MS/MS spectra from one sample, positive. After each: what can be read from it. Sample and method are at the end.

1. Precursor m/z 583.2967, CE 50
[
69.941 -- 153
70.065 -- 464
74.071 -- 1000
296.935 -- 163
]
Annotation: Best ion formula, uncertain: C27H43N4O10+. This ion alone may not settle the call. Confidence 0.68. Retention time: 260 s.
Annotated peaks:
- 70.065 = C4H8N+

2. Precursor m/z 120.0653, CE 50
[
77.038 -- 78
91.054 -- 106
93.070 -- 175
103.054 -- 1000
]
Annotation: Ion formula C4H10NO3+; adduct and structure open. The spectrum may be mixed. Retention time: 260 s.

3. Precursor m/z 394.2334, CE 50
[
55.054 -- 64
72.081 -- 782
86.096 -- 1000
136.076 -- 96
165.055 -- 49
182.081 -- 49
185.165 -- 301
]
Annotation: Tentatively Leu-Val-Tyr, CC(C)CC(N)C(=O)NC(C(=O)NC(Cc1ccc(O)cc1)C(=O)O)C(C)C or a related isomer (C20H31N3O5, [M+H]+). Likely class: Polypeptides. Confidence 0.53. Retention time: 260 s.
Annotated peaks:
- 55.054 = C4H7+
- 72.081 = C4H10N+
- 86.096 = C5H12N+
- 136.076 = C8H10NO+
- 165.055 = C9H9O3+
- 182.081 = C9H12NO3+
- 185.165 = C10H21N2O+
Structure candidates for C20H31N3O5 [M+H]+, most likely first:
- Leu-Val-Tyr, CC(C)CC(N)C(=O)NC(C(=O)NC(Cc1ccc(O)cc1)C(=O)O)C(C)C 0.41
- Ile-Val-Tyr, CCC(C)C(N)C(=O)NC(C(=O)NC(Cc1ccc(O)cc1)C(=O)O)C(C)C 0.12
- not listed 0.47

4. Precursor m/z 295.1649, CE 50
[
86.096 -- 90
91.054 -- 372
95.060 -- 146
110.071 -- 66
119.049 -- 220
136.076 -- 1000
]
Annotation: Tentatively H-Tyr-Ile-OH, CCC(C)C(NC(=O)C(N)Cc1ccc(O)cc1)C(=O)O or a related isomer (C15H22N2O4, [M+H]+). Likely class: Carboxylic acids and derivatives. Confidence 0.63. Retention time: 261 s.
Annotated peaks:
- 86.096 = C5H12N+
- 91.054 = C7H7+
- 95.060 = C5H7N2+
- 119.049 = C8H7O+
- 136.076 = C8H10NO+
Structure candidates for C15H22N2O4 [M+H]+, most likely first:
- H-Tyr-Ile-OH, CCC(C)C(NC(=O)C(N)Cc1ccc(O)cc1)C(=O)O 0.26
- H-Tyr-Leu-OH, CC(C)CC(NC(=O)C(N)Cc1ccc(O)cc1)C(=O)O 0.07
- not listed 0.67

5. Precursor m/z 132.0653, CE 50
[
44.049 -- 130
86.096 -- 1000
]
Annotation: Ion formula C5H10NO3+; adduct and structure open. Some main peaks are unassigned, so the spectrum may be mixed. The spectrum may be mixed. Retention time: 261 s.

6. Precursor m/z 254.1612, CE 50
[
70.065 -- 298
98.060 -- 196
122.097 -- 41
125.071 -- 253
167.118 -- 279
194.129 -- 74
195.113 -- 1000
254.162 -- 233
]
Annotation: Tentatively Verpacamide A, NC(N)=NCCCC1NC(=O)C2CCCN2C1=O or a related isomer (C11H19N5O2, [M+H]+). Confidence 0.67. Retention time: 261 s.
Annotated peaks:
- 70.065 = C4H8N+
- 98.060 = C5H8NO+
- 122.097 = C8H12N+
- 125.071 = C6H9N2O+
- 167.118 = C9H15N2O+
- 194.129 = C10H16N3O+
- 195.113 = C10H15N2O2+
- 254.162 = precursor
Structure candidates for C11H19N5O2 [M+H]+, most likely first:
- Verpacamide A, NC(N)=NCCCC1NC(=O)C2CCCN2C1=O 0.67
- not listed 0.33

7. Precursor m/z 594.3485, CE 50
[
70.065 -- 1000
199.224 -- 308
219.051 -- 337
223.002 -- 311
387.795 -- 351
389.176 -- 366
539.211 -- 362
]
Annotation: Best ion formula, uncertain: C29H48N5O8+. This scan alone may not settle the call. Confidence 0.74. Retention time: 261 s.
Annotated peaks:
- 70.065 = C4H8N+
- 219.051 = C9H7N4O3+

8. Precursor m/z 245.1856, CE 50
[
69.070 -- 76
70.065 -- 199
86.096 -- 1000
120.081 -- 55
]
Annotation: Tentatively H-Leu-Ile-OH, CCC(C)C(NC(=O)C(N)CC(C)C)C(=O)O or a related isomer (C12H24N2O3, [M+H]+). Likely class: Carboxylic acids and derivatives. Confidence 0.57. Retention time: 261 s.
Annotated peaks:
- 69.070 = C5H9+
- 70.065 = C4H8N+
- 86.096 = C5H12N+
- 120.081 = C8H10N+

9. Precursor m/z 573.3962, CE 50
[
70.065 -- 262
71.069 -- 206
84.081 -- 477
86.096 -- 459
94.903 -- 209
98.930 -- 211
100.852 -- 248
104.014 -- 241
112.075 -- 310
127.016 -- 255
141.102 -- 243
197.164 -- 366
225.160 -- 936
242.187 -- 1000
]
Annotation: Low-mass fragments fit 141.102 C7H13N2O+, 112.075 C6H10NO+, 86.096 C5H12N+, 84.081 C5H10N+, 70.065 C4H8N+. No confident formula. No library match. Retention time: 262 s.

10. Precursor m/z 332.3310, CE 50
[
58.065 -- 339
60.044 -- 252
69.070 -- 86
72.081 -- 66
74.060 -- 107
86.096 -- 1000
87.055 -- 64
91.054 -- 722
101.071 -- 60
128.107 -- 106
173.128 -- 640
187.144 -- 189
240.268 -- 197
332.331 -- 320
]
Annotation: Likely Benzyl-dimethyl-tetradecylammonium, CCCCCCCCCCCCCC[N+](C)(C)Cc1ccccc1 or a close isomer (C23H42N, [M]+). Confidence 0.79. The spectrum may be mixed. Retention time: 262 s.
Annotated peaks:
- 58.065 = C3H8N+
- 69.070 = C5H9+
- 72.081 = C4H10N+
- 86.096 = C5H12N+
- 91.054 = C7H7+
- 240.268 = C16H34N+
- 332.331 = precursor
Structure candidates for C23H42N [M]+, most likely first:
- Benzyl-dimethyl-tetradecylammonium, CCCCCCCCCCCCCC[N+](C)(C)Cc1ccccc1 0.79
- benzyl-dodecyl-diethylazanium, CCCCCCCCCCCC[N+](CC)(CC)Cc1ccccc1 0.07
- not listed 0.14

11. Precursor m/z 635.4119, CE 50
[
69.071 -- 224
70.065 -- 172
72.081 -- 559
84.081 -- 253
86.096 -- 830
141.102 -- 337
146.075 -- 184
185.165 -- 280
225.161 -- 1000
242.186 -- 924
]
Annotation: Best ion formula, uncertain: C32H55N6O7+. Confidence 0.56. Retention time: 262 s.
Annotated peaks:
- 69.071 = C5H9+
- 70.065 = C4H8N+
- 72.081 = C4H10N+
- 84.081 = C5H10N+
- 86.096 = C5H12N+
- 141.102 = C7H13N2O+
- 185.165 = C10H21N2O+
- 242.186 = C12H24N3O2+

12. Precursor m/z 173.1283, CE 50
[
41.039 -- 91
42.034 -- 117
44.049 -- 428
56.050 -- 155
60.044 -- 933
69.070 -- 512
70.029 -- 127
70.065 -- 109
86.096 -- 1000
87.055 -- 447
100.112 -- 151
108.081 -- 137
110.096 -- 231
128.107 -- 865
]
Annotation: C8H17N2O2+; most likely C8H16N2O2 as [M+H]+. No structure assigned. Confidence 0.70. Retention time: 262 s.
Annotated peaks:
- 41.039 = C3H5+
- 42.034 = C2H4N+
- 44.049 = C2H6N+
- 56.050 = C3H6N+
- 60.044 = C2H6NO+
- 69.070 = C5H9+
- 70.029 = C3H4NO+
- 70.065 = C4H8N+
- 86.096 = C5H12N+
- 87.055 = C3H7N2O+
- 100.112 = C6H14N+
- 108.081 = C7H10N+
- 110.096 = C7H12N+
- 128.107 = C7H14NO+

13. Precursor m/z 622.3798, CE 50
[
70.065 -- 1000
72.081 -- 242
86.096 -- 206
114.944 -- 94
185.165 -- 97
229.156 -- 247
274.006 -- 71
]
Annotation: Low-mass fragments fit 86.096 C5H12N+, 72.081 C4H10N+, 70.065 C4H8N+. No confident formula. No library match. Retention time: 262 s.

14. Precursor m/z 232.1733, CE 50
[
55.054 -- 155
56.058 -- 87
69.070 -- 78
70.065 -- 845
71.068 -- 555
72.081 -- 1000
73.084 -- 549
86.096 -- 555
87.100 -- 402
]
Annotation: Tentatively ValylIsoleucine, CCC(C)C(NC(=O)C(N)C(C)C)C(=O)O or a related isomer (C11H22N2O3, [M+H]+). Likely class: Carboxylic acids and derivatives. The selected precursor is its M+1 isotope peak. Confidence 0.51. Retention time: 262 s.

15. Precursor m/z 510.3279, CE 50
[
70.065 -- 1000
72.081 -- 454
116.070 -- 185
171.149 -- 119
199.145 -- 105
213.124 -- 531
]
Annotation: Tentatively CC(C)C(N)C(=O)NC(C(=O)NC(C(=O)N1CCCC1C(=O)N1CCCC1C(=O)O)C(C)C)C(C)C or a related isomer (C25H43N5O6, [M+H]+). Confidence 0.53. Retention time: 263 s.
Annotated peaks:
- 70.065 = C4H8N+
- 72.081 = C4H10N+
- 116.070 = C5H10NO2+
- 171.149 = C9H19N2O+
- 199.145 = C10H19N2O2+
- 213.124 = C10H17N2O3+
Structure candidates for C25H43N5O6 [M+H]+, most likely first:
- CC(C)C(N)C(=O)NC(C(=O)NC(C(=O)N1CCCC1C(=O)N1CCCC1C(=O)O)C(C)C)C(C)C 0.47
- not listed 0.53

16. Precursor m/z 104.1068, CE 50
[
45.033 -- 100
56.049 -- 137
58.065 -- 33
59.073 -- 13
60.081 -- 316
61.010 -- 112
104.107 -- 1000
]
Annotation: [M]+ of C5H14NO, probably Choline, C[N+](C)(C)CCO. Likely class: Organonitrogen compounds. Confidence 0.89. Retention time: 263 s.
Annotated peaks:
- 45.033 = C2H5O+
- 56.049 = C3H6N+
- 58.065 = C3H8N+ dimethyliminium
- 60.081 = C3H10N+ protonated trimethylamine
- 104.107 = precursor
Structure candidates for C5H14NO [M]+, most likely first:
- Choline, C[N+](C)(C)CCO 0.89
- not listed 0.11

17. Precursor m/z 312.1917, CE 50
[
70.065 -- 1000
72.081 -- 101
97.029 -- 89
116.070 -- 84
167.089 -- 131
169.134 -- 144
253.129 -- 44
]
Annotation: Tentatively Pro-Val-Pro, CC(C)C(NC(=O)C1CCCN1)C(=O)N1CCCC1C(=O)O or a related isomer (C15H25N3O4, [M+H]+). Likely class: Carboxylic acids and derivatives. Confidence 0.63. Retention time: 263 s.
Annotated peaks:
- 70.065 = C4H8N+
- 72.081 = C4H10N+
- 97.029 = C5H5O2+
- 116.070 = C5H10NO2+
- 169.134 = C9H17N2O+
Structure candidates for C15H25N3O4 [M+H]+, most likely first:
- Pro-Val-Pro, CC(C)C(NC(=O)C1CCCN1)C(=O)N1CCCC1C(=O)O 0.63
- Val-pro-pro, CC(C)C(N)C(=O)N1CCCC1C(=O)N1CCCC1C(=O)O 0.06
- not listed 0.31

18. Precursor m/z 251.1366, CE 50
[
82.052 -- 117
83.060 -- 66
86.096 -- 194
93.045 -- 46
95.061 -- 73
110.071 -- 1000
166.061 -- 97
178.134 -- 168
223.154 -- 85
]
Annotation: Best ion formula, uncertain: C11H20N2NaO3+. This ion alone may not settle the call. The spectrum may be mixed. Retention time: 263 s.

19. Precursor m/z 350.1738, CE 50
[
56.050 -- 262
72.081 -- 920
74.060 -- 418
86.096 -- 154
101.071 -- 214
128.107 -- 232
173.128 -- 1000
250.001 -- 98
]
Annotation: Tentatively Thr-Val-Met, CSCCC(NC(=O)C(NC(=O)C(N)C(C)O)C(C)C)C(=O)O or a related isomer (C14H27N3O5S, [M+H]+). Likely class: Carboxylic acids and derivatives. Confidence 0.66. Retention time: 264 s.
Annotated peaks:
- 56.050 = C3H6N+
- 72.081 = C4H10N+
- 74.060 = C3H8NO+
- 86.096 = C5H12N+
- 101.071 = C4H9N2O+
- 128.107 = C7H14NO+
- 173.128 = C8H17N2O2+
Structure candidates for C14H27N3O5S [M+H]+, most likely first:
- Thr-Val-Met, CSCCC(NC(=O)C(NC(=O)C(N)C(C)O)C(C)C)C(=O)O 0.66
- Val-Thr-Met, CSCCC(NC(=O)C(NC(=O)C(N)C(C)C)C(C)O)C(=O)O 0.05
- not listed 0.29

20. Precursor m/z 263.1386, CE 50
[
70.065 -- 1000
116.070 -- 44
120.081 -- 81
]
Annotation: Tentatively Prolylyphenylalanine, O=C(O)C(Cc1ccccc1)NC(=O)C1CCCN1 or a related isomer (C14H18N2O3, [M+H]+). Likely class: Carboxylic acids and derivatives. Confidence 0.58. Retention time: 264 s.
Annotated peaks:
- 70.065 = C4H8N+
- 116.070 = C5H10NO2+
- 120.081 = C8H10N+
Structure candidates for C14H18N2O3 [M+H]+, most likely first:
- Prolylyphenylalanine, O=C(O)C(Cc1ccccc1)NC(=O)C1CCCN1 0.58
- not listed 0.42

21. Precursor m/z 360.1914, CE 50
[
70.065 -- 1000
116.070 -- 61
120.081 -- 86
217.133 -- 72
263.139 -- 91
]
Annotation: Likely Pro-Pro-Phe, O=C(O)C(Cc1ccccc1)NC(=O)C1CCCN1C(=O)C1CCCN1 or a close isomer (C19H25N3O4, [M+H]+). Confidence 0.73. Retention time: 264 s.
Annotated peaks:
- 70.065 = C4H8N+
- 116.070 = C5H10NO2+
- 120.081 = C8H10N+
- 217.133 = C13H17N2O+
- 263.139 = C14H19N2O3+
Structure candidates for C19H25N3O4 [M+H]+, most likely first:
- Pro-Pro-Phe, O=C(O)C(Cc1ccccc1)NC(=O)C1CCCN1C(=O)C1CCCN1 0.73
- not listed 0.27

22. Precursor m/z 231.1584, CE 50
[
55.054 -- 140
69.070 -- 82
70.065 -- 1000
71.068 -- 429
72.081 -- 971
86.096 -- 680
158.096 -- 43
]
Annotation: Low-mass fragments fit 86.096 C5H12N+, 72.081 C4H10N+, 70.065 C4H8N+, 69.070 C5H9+, 55.054 C4H7+. No confident formula. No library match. The spectrum may be mixed. Retention time: 264 s.

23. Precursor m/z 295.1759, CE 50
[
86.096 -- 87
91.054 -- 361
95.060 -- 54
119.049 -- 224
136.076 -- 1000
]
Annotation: Best ion formula, uncertain: C14H23N4O3+. Confidence 0.64. The spectrum may be mixed. Retention time: 264 s.
Annotated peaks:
- 86.096 = C5H12N+
- 91.054 = C7H7+
- 95.060 = C5H7N2+
- 119.049 = C8H7O+
- 136.076 = C8H10NO+

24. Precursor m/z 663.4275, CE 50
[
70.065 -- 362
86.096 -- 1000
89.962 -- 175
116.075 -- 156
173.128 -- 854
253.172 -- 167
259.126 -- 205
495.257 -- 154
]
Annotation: C30H59N6O10+; most likely C15H29N3O5 as [2M+H]+. No structure assigned. This ion alone may not settle the call. Confidence 0.77. Retention time: 265 s.
Annotated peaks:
- 70.065 = C4H8N+
- 86.096 = C5H12N+
- 173.128 = C8H17N2O2+

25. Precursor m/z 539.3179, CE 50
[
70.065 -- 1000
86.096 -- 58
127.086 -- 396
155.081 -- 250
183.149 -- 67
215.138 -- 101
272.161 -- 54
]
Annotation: Tentatively CCC(C)C(NC(=O)C1CCCN1C(=O)CN)C(=O)NCC(=O)N1CCCC1C(=O)NC(C(=O)O)C(C)C or a related isomer (C25H42N6O7, [M+H]+). Likely class: Polypeptides. Confidence 0.52. Retention time: 265 s.
Annotated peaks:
- 70.065 = C4H8N+
- 86.096 = C5H12N+
- 127.086 = C6H11N2O+
- 155.081 = C7H11N2O2+
- 183.149 = C10H19N2O+
- 215.138 = C10H19N2O3+
Structure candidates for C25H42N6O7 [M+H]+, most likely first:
- CCC(C)C(NC(=O)C1CCCN1C(=O)CN)C(=O)NCC(=O)N1CCCC1C(=O)NC(C(=O)O)C(C)C 0.24
- CC(C)CC(NC(=O)C1CCCN1C(=O)CN)C(=O)NCC(=O)N1CCCC1C(=O)NC(C(=O)O)C(C)C (in silico) 0.05
- not listed 0.71

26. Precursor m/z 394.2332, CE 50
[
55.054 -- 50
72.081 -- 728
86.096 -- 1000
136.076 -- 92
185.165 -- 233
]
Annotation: Tentatively Leu-Val-Tyr, CC(C)CC(N)C(=O)NC(C(=O)NC(Cc1ccc(O)cc1)C(=O)O)C(C)C or a related isomer (C20H31N3O5, [M+H]+). Likely class: Polypeptides. Confidence 0.53. Retention time: 265 s.
Annotated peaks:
- 55.054 = C4H7+
- 72.081 = C4H10N+
- 86.096 = C5H12N+
- 136.076 = C8H10NO+
- 185.165 = C10H21N2O+
Structure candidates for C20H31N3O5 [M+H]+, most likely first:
- Leu-Val-Tyr, CC(C)CC(N)C(=O)NC(C(=O)NC(Cc1ccc(O)cc1)C(=O)O)C(C)C 0.41
- Ile-Val-Tyr, CCC(C)C(N)C(=O)NC(C(=O)NC(Cc1ccc(O)cc1)C(=O)O)C(C)C 0.12
- not listed 0.47

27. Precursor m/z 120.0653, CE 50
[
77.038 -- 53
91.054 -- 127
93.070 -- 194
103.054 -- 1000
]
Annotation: Ion formula C4H10NO3+; adduct and structure open. This scan alone may not settle the call. The spectrum may be mixed. Retention time: 265 s.

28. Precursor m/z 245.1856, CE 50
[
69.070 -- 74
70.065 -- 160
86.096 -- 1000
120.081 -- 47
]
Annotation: Tentatively H-Leu-Ile-OH, CCC(C)C(NC(=O)C(N)CC(C)C)C(=O)O or a related isomer (C12H24N2O3, [M+H]+). Likely class: Carboxylic acids and derivatives. Confidence 0.57. Retention time: 266 s.
Annotated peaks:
- 69.070 = C5H9+
- 70.065 = C4H8N+
- 86.096 = C5H12N+
- 120.081 = C8H10N+

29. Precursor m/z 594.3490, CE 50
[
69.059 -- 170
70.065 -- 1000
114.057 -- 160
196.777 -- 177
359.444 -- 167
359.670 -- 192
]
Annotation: Best ion formula, uncertain: C29H48N5O8+. This scan alone may not settle the call. Confidence 0.74. Retention time: 266 s.
Annotated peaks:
- 70.065 = C4H8N+

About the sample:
Sample origin: Escherichia coli
Instrument: Thermo Orbitrap Exploris 240
This injection: time: 0 h; strain: clinical isolate; material: culture supernatant; dose: 4x MIC
Study: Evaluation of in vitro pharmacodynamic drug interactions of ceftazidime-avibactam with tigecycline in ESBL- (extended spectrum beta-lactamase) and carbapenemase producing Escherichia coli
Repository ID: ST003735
